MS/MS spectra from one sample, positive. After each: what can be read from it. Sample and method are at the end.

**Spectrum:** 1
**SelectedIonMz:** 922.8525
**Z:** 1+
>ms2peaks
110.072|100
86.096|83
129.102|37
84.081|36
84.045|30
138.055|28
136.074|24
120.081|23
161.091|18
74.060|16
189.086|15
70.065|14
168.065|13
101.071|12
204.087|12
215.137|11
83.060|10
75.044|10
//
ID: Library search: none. No formula scored well. Small ions: 138.055 C7H8NO2+, 129.102 C6H13N2O+, 120.081 C8H10N+, 110.072 C5H8N3+, 101.071 C4H9N2O+, 86.096 C5H12N+, 84.081 C5H10N+, 84.045 C4H6NO+, 75.044 C3H7O2+, 74.060 C3H8NO+, 70.065 C4H8N+. The spectrum may be mixed. Eluted at 468 s. CE 32.

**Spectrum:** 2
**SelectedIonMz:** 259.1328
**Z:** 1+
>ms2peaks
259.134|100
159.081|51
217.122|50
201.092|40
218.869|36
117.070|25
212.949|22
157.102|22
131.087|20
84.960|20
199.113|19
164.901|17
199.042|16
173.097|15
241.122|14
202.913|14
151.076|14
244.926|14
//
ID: The ion is C16H19O3+. This ion alone may not settle the call. Eluted at 482 s. CE 32.

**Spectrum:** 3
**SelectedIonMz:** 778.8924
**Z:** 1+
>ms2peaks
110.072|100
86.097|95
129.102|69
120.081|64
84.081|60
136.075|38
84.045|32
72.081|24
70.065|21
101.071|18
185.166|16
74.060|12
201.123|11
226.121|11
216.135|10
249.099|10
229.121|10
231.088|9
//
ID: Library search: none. No formula scored well. Small ions: 136.075 C8H10NO+, 129.102 C6H13N2O+, 120.081 C8H10N+, 110.072 C5H8N3+, 101.071 C4H9N2O+, 86.097 C5H12N+, 84.081 C5H10N+, 84.045 C4H6NO+, 74.060 C3H8NO+, 72.081 C4H10N+, 70.065 C4H8N+. The spectrum may be mixed. Eluted at 474 s. CE 32.

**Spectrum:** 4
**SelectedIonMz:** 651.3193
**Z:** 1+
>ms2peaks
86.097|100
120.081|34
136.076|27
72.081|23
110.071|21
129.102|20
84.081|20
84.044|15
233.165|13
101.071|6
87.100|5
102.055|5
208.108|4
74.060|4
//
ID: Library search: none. Tentative formulas, best first: C26H47N6O13+ (score 0.10, explains 97%). Small ions: 136.076 C8H10NO+, 129.102 C6H13N2O+, 120.081 C8H10N+, 110.071 C5H8N3+, 101.071 C4H9N2O+, 86.097 C5H12N+, 84.081 C5H10N+, 84.044 C4H6NO+, 72.081 C4H10N+. The spectrum may be mixed. Eluted at 467 s. CE 32.

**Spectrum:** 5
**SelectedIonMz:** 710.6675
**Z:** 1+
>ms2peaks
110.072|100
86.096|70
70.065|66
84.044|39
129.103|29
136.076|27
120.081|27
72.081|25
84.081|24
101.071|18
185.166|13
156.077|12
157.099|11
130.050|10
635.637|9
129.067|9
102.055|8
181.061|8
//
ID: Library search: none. No formula scored well. Small ions: 156.077 C6H10N3O2+, 136.076 C8H10NO+, 130.050 C5H8NO3+, 129.103 C6H13N2O+, 120.081 C8H10N+, 110.072 C5H8N3+, 102.055 C4H8NO2+, 101.071 C4H9N2O+, 86.096 C5H12N+, 84.081 C5H10N+, 84.044 C4H6NO+, 72.081 C4H10N+, 70.065 C4H8N+. The spectrum may be mixed. Eluted at 463 s. CE 32.

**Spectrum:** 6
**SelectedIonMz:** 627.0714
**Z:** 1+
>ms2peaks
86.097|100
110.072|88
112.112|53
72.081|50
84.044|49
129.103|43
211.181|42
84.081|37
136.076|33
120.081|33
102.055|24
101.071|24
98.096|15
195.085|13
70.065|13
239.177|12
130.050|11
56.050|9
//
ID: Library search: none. No formula scored well. Small ions: 136.076 C8H10NO+, 130.050 C5H8NO3+, 129.103 C6H13N2O+, 120.081 C8H10N+, 112.112 C7H14N+, 110.072 C5H8N3+, 102.055 C4H8NO2+, 101.071 C4H9N2O+, 98.096 C6H12N+, 86.097 C5H12N+, 84.081 C5H10N+, 84.044 C4H6NO+, 72.081 C4H10N+, 70.065 C4H8N+. The spectrum may be mixed. Eluted at 463 s. CE 32.

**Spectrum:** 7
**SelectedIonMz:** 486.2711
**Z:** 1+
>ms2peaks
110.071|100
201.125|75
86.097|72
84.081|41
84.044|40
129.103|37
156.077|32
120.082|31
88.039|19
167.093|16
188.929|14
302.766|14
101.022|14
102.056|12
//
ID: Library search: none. No formula scored well. Small ions: 167.093 C7H11N4O+, 156.077 C6H10N3O2+, 110.071 C5H8N3+, 88.039 C3H6NO2+, 86.097 C5H12N+, 84.081 C5H10N+, 84.044 C4H6NO+. The spectrum may be mixed. Eluted at 465 s. CE 32.

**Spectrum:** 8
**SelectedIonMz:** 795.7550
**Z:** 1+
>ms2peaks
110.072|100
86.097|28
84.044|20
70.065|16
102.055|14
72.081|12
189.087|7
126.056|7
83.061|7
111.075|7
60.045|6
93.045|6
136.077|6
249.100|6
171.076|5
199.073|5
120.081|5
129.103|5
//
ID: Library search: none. No formula scored well. Small ions: 171.076 C7H11N2O3+, 129.103 C6H13N2O+, 120.081 C8H10N+, 110.072 C5H8N3+, 102.055 C4H8NO2+, 93.045 C5H5N2+, 86.097 C5H12N+, 84.044 C4H6NO+, 83.061 C4H7N2+, 72.081 C4H10N+, 70.065 C4H8N+, 60.045 C2H6NO+. The spectrum may be mixed. Eluted at 477 s. CE 32.

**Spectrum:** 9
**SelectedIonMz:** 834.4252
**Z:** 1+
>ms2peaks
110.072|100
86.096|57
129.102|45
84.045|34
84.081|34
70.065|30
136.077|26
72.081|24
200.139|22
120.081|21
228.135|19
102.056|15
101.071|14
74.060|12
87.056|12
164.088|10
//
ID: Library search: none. No formula scored well. Small ions: 129.102 C6H13N2O+, 120.081 C8H10N+, 110.072 C5H8N3+, 101.071 C4H9N2O+, 86.096 C5H12N+, 84.081 C5H10N+, 84.045 C4H6NO+, 74.060 C3H8NO+, 72.081 C4H10N+, 70.065 C4H8N+. The spectrum may be mixed. Eluted at 484 s. CE 32.

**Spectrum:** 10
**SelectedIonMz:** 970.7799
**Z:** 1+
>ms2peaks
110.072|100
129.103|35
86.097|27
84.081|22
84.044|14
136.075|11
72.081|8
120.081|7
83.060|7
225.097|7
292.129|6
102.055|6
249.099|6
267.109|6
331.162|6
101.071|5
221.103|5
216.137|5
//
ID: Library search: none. No formula scored well. Small ions: 129.103 C6H13N2O+, 120.081 C8H10N+, 110.072 C5H8N3+, 102.055 C4H8NO2+, 101.071 C4H9N2O+, 86.097 C5H12N+, 84.081 C5H10N+, 84.044 C4H6NO+, 83.060 C4H7N2+, 72.081 C4H10N+. Eluted at 474 s. CE 32.

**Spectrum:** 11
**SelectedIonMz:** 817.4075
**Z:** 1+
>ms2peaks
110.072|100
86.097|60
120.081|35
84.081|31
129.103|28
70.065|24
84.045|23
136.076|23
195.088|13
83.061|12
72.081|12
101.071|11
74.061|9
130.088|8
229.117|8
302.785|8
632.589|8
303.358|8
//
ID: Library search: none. No formula scored well. Small ions: 136.076 C8H10NO+, 129.103 C6H13N2O+, 120.081 C8H10N+, 110.072 C5H8N3+, 101.071 C4H9N2O+, 86.097 C5H12N+, 84.081 C5H10N+, 84.045 C4H6NO+, 83.061 C4H7N2+, 72.081 C4H10N+, 70.065 C4H8N+. Eluted at 464 s. CE 32.

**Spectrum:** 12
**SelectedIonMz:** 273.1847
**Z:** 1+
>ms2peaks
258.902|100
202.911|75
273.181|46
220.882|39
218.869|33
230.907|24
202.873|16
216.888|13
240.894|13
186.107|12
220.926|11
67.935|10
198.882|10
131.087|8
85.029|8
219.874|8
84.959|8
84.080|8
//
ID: The ion is C18H25O2+. This ion alone may not settle the call. Some main peaks are unassigned, so the spectrum may be mixed. Eluted at 474 s. CE 32.

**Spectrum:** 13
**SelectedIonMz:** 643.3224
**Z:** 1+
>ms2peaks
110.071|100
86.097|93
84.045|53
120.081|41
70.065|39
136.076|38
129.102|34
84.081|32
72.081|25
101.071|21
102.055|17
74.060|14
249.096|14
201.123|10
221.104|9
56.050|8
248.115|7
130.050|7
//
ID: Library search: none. No formula scored well. Small ions: 136.076 C8H10NO+, 130.050 C5H8NO3+, 129.102 C6H13N2O+, 120.081 C8H10N+, 110.071 C5H8N3+, 102.055 C4H8NO2+, 101.071 C4H9N2O+, 86.097 C5H12N+, 84.081 C5H10N+, 84.045 C4H6NO+, 74.060 C3H8NO+, 72.081 C4H10N+, 70.065 C4H8N+, 56.050 C3H6N+. The spectrum may be mixed. Eluted at 458 s. CE 32.

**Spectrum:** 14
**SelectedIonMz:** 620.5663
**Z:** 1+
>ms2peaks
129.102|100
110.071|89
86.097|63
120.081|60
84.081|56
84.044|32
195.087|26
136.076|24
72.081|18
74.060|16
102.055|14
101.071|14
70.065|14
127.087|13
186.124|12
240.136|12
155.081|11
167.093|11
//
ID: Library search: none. No formula scored well. Small ions: 167.093 C7H11N4O+, 155.081 C7H11N2O2+, 136.076 C8H10NO+, 129.102 C6H13N2O+, 127.087 C6H11N2O+, 120.081 C8H10N+, 110.071 C5H8N3+, 102.055 C4H8NO2+, 101.071 C4H9N2O+, 86.097 C5H12N+, 84.081 C5H10N+, 84.044 C4H6NO+, 74.060 C3H8NO+, 72.081 C4H10N+, 70.065 C4H8N+. The spectrum may be mixed. Eluted at 466 s. CE 32.

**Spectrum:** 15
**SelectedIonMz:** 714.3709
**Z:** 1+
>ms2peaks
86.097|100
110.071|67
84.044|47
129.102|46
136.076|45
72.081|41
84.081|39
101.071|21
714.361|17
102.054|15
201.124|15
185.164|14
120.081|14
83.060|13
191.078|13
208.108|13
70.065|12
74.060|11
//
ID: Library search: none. Tentative formulas, best first: C36H52N5O10+ (score 0.12, explains 97%). Small ions: 136.076 C8H10NO+, 129.102 C6H13N2O+, 120.081 C8H10N+, 110.071 C5H8N3+, 101.071 C4H9N2O+, 86.097 C5H12N+, 84.081 C5H10N+, 84.044 C4H6NO+, 83.060 C4H7N2+, 74.060 C3H8NO+, 72.081 C4H10N+, 70.065 C4H8N+. Eluted at 467 s. CE 32.

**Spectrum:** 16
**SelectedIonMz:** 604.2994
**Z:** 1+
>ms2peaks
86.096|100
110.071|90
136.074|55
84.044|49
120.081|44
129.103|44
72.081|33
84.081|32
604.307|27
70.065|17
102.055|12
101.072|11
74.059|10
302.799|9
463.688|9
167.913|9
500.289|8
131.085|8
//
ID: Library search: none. No formula scored well. Small ions: 131.085 C10H11+, 129.103 C6H13N2O+, 120.081 C8H10N+, 110.071 C5H8N3+, 102.055 C4H8NO2+, 86.096 C5H12N+, 84.081 C5H10N+, 84.044 C4H6NO+, 72.081 C4H10N+, 70.065 C4H8N+. The spectrum may be mixed. Eluted at 476 s. CE 32.

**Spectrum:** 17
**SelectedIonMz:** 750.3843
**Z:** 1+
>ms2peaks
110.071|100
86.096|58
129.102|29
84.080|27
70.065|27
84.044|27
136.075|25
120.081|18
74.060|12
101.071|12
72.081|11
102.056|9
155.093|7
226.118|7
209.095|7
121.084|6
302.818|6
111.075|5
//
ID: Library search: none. No formula scored well. Small ions: 129.102 C6H13N2O+, 120.081 C8H10N+, 110.071 C5H8N3+, 101.071 C4H9N2O+, 86.096 C5H12N+, 84.080 C5H10N+, 84.044 C4H6NO+, 74.060 C3H8NO+, 72.081 C4H10N+, 70.065 C4H8N+. The spectrum may be mixed. Eluted at 465 s. CE 32.

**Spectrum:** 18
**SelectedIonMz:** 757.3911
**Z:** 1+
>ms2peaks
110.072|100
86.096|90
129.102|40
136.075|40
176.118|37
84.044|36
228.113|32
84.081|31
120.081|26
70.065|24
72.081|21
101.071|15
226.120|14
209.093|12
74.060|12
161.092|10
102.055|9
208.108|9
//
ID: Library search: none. No formula scored well. Small ions: 161.092 C6H13N2O3+, 129.102 C6H13N2O+, 120.081 C8H10N+, 110.072 C5H8N3+, 102.055 C4H8NO2+, 101.071 C4H9N2O+, 86.096 C5H12N+, 84.081 C5H10N+, 84.044 C4H6NO+, 74.060 C3H8NO+, 72.081 C4H10N+, 70.065 C4H8N+. The spectrum may be mixed. Eluted at 466 s. CE 32.

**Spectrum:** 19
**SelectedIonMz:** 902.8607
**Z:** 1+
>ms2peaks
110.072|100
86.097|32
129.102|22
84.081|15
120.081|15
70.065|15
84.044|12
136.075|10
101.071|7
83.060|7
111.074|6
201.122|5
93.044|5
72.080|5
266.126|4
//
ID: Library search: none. No formula scored well. Small ions: 129.102 C6H13N2O+, 120.081 C8H10N+, 110.072 C5H8N3+, 101.071 C4H9N2O+, 93.044 C5H5N2+, 86.097 C5H12N+, 84.081 C5H10N+, 84.044 C4H6NO+, 83.060 C4H7N2+, 72.080 C4H10N+, 70.065 C4H8N+. Eluted at 466 s. CE 32.

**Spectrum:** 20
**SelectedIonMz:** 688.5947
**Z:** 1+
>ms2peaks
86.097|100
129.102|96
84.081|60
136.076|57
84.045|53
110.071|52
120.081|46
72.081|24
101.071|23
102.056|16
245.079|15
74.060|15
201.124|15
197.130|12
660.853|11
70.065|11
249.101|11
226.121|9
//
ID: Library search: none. No formula scored well. Small ions: 136.076 C8H10NO+, 129.102 C6H13N2O+, 120.081 C8H10N+, 110.071 C5H8N3+, 102.056 C4H8NO2+, 101.071 C4H9N2O+, 86.097 C5H12N+, 84.081 C5H10N+, 84.045 C4H6NO+, 74.060 C3H8NO+, 72.081 C4H10N+, 70.065 C4H8N+. Eluted at 466 s. CE 32.

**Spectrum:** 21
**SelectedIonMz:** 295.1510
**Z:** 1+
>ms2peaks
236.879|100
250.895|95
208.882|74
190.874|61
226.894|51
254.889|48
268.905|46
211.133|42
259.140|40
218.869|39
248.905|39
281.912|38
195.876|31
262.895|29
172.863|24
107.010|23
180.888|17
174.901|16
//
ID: Likely inorganic or metal-containing ion. Eluted at 482 s. CE 32.

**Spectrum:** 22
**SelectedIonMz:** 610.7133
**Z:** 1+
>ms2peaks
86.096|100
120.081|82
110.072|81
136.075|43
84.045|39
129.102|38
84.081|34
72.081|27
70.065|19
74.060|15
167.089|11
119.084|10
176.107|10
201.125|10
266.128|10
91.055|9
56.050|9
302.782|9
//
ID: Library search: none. No formula scored well. Small ions: 136.075 C8H10NO+, 129.102 C6H13N2O+, 120.081 C8H10N+, 110.072 C5H8N3+, 91.055 C7H7+, 86.096 C5H12N+, 84.081 C5H10N+, 84.045 C4H6NO+, 74.060 C3H8NO+, 72.081 C4H10N+, 70.065 C4H8N+, 56.050 C3H6N+. The spectrum may be mixed. Eluted at 466 s. CE 32.

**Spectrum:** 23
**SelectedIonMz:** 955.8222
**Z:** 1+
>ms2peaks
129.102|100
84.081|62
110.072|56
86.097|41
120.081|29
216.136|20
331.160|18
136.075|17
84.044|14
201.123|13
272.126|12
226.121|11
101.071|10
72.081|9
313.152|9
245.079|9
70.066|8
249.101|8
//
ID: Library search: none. No formula scored well. Small ions: 129.102 C6H13N2O+, 120.081 C8H10N+, 110.072 C5H8N3+, 101.071 C4H9N2O+, 86.097 C5H12N+, 84.081 C5H10N+, 84.044 C4H6NO+, 72.081 C4H10N+, 70.066 C4H8N+. The spectrum may be mixed. Eluted at 484 s. CE 32.

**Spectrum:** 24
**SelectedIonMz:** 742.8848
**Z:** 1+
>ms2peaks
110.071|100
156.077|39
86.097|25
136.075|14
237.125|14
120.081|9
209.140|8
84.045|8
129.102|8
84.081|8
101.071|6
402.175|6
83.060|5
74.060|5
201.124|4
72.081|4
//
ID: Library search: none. No formula scored well. Small ions: 156.077 C6H10N3O2+, 136.075 C8H10NO+, 129.102 C6H13N2O+, 120.081 C8H10N+, 110.071 C5H8N3+, 101.071 C4H9N2O+, 86.097 C5H12N+, 84.081 C5H10N+, 84.045 C4H6NO+, 83.060 C4H7N2+, 74.060 C3H8NO+. The spectrum may be mixed. Eluted at 466 s. CE 32.

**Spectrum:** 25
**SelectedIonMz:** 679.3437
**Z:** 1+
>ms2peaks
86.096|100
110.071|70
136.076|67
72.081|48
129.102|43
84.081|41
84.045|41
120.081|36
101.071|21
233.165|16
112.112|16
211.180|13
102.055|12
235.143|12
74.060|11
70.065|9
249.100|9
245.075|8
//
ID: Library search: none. No formula scored well. Small ions: 136.076 C8H10NO+, 129.102 C6H13N2O+, 120.081 C8H10N+, 112.112 C7H14N+, 110.071 C5H8N3+, 102.055 C4H8NO2+, 101.071 C4H9N2O+, 86.096 C5H12N+, 84.081 C5H10N+, 84.045 C4H6NO+, 74.060 C3H8NO+, 72.081 C4H10N+, 70.065 C4H8N+. Eluted at 463 s. CE 32.

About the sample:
Organism or sample type: Homo sapiens
MS platform: Thermo Q Exactive HF-X Orbitrap
Birth outcome: Not-live birth
Material: seminal plasma
Clinical group: normal semen quality
Sample metadata: seminal quality: NSQ; chromatography: Reversed phase; Acquity UPLC HSS T3 C18 (100 x 2.1mm, 1.8um)
Study: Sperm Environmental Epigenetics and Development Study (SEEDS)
